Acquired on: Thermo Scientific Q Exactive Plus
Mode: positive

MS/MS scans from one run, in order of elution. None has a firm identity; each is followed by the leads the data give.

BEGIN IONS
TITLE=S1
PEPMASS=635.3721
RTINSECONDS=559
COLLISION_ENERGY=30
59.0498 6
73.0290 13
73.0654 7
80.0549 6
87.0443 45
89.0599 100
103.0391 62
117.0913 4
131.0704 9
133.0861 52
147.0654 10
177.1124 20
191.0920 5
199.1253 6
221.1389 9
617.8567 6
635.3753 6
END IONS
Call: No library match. Candidate ion formulas, none certain: C35H56O8P+ (score 0.38, explains 91%). Small ions: 131.0704 C6H11O3+, 103.0391 C4H7O3+, 89.0599 C4H9O2+, 87.0443 C4H7O2+, 73.0654 C4H9O+, 73.0290 C3H5O2+, 59.0498 C3H7O+. The spectrum may be mixed.

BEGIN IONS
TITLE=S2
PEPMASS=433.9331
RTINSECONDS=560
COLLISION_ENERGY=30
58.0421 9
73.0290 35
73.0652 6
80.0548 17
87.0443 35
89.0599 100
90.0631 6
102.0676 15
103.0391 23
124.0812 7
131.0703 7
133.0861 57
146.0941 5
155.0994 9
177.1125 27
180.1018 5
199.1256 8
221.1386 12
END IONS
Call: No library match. No confident formula. Small ions: 131.0703 C6H11O3+, 103.0391 C4H7O3+, 89.0599 C4H9O2+, 87.0443 C4H7O2+, 73.0652 C4H9O+, 73.0290 C3H5O2+. The spectrum may be mixed.

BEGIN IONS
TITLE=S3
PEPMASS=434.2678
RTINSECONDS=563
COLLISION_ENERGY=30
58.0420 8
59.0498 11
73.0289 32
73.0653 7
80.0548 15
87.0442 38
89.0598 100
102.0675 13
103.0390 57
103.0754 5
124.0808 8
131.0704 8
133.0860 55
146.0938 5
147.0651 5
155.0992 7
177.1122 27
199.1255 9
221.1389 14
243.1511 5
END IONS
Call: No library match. Candidate ion formulas, none certain: C21H41NO6P+ (score 0.53, explains 92%). If right, neutral C21H40NO6P, [M+H]+. Under C21H41NO6P+: main product ions: 131.0704 C6H11O3+, 103.0754 C5H11O2+, 103.0390 C4H7O3+, 87.0442 C4H7O2+, 73.0653 C4H9O+, 73.0289 C3H5O2+, 59.0498 C3H7O+. The spectrum may be mixed.

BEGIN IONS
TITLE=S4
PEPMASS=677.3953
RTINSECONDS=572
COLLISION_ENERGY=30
58.0420 7
59.0498 7 C3H7O+
67.9848 7
73.0289 29 C3H5O2+
73.0653 9 C4H9O+
80.0548 14
87.0442 44 C4H7O2+
89.0598 100 C4H9O2+
102.0676 15
103.0390 62 C4H7O3+
103.0755 5 C5H11O2+
107.0705 4 C4H11O3+
117.0908 6 C6H13O2+
124.0808 6
131.0703 10 C6H11O3+
133.0860 60
155.0988 5
175.0967 6 C8H15O4+
177.1122 29 C8H17O4+
199.1252 10
221.1387 14 C10H21O5+
243.1520 4
END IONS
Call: Ion C30H61O16+, likely [M+H]+ of C30H60O16; structure open.

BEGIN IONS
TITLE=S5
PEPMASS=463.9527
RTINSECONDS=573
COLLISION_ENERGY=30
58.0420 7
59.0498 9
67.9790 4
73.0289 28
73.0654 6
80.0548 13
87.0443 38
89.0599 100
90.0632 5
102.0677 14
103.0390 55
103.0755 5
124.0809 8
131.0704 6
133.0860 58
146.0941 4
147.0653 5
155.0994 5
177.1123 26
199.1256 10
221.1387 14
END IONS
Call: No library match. No confident formula. Small ions: 131.0704 C6H11O3+, 103.0390 C4H7O3+, 89.0599 C4H9O2+, 87.0443 C4H7O2+, 73.0654 C4H9O+, 73.0289 C3H5O2+, 59.0498 C3H7O+. The spectrum may be mixed.

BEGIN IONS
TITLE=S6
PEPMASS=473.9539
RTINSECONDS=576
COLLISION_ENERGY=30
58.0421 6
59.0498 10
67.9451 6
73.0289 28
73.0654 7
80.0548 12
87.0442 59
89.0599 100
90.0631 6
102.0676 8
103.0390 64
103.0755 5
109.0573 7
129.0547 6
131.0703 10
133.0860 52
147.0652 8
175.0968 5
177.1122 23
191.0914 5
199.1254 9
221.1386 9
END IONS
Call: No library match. No confident formula. Small ions: 131.0703 C6H11O3+, 129.0547 C6H9O3+, 103.0755 C5H11O2+, 103.0390 C4H7O3+, 89.0599 C4H9O2+, 87.0442 C4H7O2+, 73.0654 C4H9O+, 73.0289 C3H5O2+, 59.0498 C3H7O+. The spectrum may be mixed.

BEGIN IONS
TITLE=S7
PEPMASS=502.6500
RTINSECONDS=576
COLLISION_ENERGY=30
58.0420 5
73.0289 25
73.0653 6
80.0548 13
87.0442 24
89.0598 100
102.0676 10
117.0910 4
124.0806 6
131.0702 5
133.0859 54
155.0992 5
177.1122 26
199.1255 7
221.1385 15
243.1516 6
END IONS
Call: Likely multiply charged ion. This ion alone may not settle the call. The spectrum may be mixed.

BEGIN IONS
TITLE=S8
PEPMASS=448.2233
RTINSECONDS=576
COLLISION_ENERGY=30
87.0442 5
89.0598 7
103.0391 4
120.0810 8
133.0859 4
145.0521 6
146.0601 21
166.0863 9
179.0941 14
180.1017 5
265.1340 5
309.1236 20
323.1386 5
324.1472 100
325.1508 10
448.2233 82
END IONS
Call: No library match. Candidate ion formulas, none certain: C26H30N3O4+ (score 0.75, explains 92%). If right, neutral C26H29N3O4, [M+H]+. Under C26H30N3O4+: fragment formulas: 323.1386 C19H19N2O3+, 309.1236 C18H17N2O3+, 265.1340 C17H17N2O+, 180.1017 C10H14NO2+, 166.0863 C9H12NO2+, 146.0601 C9H8NO+, 120.0810 C8H10N+, 103.0391 C4H7O3+, 87.0442 C4H7O2+.

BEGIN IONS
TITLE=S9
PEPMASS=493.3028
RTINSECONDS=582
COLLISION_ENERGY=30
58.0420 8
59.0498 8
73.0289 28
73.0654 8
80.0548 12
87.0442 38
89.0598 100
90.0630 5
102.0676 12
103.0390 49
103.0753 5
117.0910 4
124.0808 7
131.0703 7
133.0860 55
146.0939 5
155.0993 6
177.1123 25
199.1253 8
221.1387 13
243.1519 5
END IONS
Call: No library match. Candidate ion formulas, none certain: C23H46N2O7P+ (score 0.17, explains 89%). Small ions: 131.0703 C6H11O3+, 103.0390 C4H7O3+, 89.0598 C4H9O2+, 87.0442 C4H7O2+, 73.0654 C4H9O+, 73.0289 C3H5O2+, 59.0498 C3H7O+. The spectrum may be mixed.

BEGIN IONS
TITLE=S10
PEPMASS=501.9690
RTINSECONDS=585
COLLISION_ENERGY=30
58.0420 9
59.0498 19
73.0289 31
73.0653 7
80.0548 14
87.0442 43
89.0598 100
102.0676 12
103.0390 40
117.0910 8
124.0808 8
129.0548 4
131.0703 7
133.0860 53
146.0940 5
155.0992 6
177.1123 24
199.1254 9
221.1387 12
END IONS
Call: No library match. No confident formula. Small ions: 131.0703 C6H11O3+, 117.0910 C6H13O2+, 103.0390 C4H7O3+, 89.0598 C4H9O2+, 87.0442 C4H7O2+, 73.0653 C4H9O+, 73.0289 C3H5O2+, 59.0498 C3H7O+. The spectrum may be mixed.

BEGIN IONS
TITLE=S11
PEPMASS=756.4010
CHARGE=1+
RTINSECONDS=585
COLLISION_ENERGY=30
87.0441 6 C4H7O2+
89.0598 49 C4H9O2+
133.0859 25
149.0234 26 C8H5O3+
177.1121 9 C8H17O4+
193.0495 100 C10H9O4+
194.0530 6
237.0759 90 C12H13O5+
238.0788 6
281.1020 8 C14H17O6+
325.1284 7 C16H21O7+
369.1544 5 C18H25O8+
739.3743 11 C34H59O17+ (NH3 lost)
756.3981 20 precursor
END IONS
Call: Ion C34H62NO17+, likely [M+NH4]+ of C34H58O17; structure open.

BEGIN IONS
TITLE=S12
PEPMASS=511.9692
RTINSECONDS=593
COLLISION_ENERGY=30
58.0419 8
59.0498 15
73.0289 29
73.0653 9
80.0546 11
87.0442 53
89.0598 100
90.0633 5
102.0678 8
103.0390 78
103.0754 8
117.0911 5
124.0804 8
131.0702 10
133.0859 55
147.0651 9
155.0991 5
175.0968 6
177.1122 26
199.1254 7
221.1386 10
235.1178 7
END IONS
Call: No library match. No confident formula. Small ions: 103.0754 C5H11O2+, 103.0390 C4H7O3+, 89.0598 C4H9O2+, 87.0442 C4H7O2+, 73.0653 C4H9O+, 73.0289 C3H5O2+, 59.0498 C3H7O+. The spectrum may be mixed.

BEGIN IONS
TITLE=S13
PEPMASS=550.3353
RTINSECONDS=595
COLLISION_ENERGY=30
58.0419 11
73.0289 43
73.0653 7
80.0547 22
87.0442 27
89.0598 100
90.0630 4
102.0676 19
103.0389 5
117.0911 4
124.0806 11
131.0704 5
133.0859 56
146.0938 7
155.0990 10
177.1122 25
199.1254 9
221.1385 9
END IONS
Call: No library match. No confident formula. Small ions: 89.0598 C4H9O2+, 87.0442 C4H7O2+, 73.0653 C4H9O+, 73.0289 C3H5O2+. The spectrum may be mixed.

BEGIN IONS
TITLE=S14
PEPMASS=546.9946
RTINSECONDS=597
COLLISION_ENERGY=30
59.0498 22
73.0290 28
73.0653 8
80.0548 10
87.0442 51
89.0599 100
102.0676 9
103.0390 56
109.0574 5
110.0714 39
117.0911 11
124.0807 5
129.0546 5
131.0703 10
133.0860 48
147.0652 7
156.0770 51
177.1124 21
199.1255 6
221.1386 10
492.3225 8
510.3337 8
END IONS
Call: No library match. No confident formula. Small ions: 156.0770 C6H10N3O2+, 131.0703 C6H11O3+, 129.0546 C6H9O3+, 117.0911 C6H13O2+, 110.0714 C5H8N3+, 103.0390 C4H7O3+, 89.0599 C4H9O2+, 87.0442 C4H7O2+, 73.0653 C4H9O+, 73.0290 C3H5O2+, 59.0498 C3H7O+. The spectrum may be mixed.

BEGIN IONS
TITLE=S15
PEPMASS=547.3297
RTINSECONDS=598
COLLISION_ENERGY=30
59.0498 13 C3H7O+
73.0289 25 C3H5O2+
73.0653 10 C4H9O+
80.0547 10
87.0442 58 C4H7O2+
89.0598 100 C4H9O2+
102.0675 9
103.0389 58 C4H7O3+
110.0713 25
117.0909 7 C6H13O2+
124.0808 5
131.0702 10 C6H11O3+
133.0859 49
147.0652 7 C6H11O4+
156.0769 28
157.0810 6
177.1122 19 C8H17O4+
199.1248 5
221.1385 10 C10H21O5+
493.3246 8
511.3363 8
529.3448 6
END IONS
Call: Likely dodecaethylene glycol, OCCOCCOCCOCCOCCOCCOCCOCCOCCOCCOCCOCCO or a close isomer (C24H50O13, [M+H]+). The spectrum may be mixed.
Ranked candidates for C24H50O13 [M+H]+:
- dodecaethylene glycol, OCCOCCOCCOCCOCCOCCOCCOCCOCCOCCOCCOCCO (41%)
- other (59%)
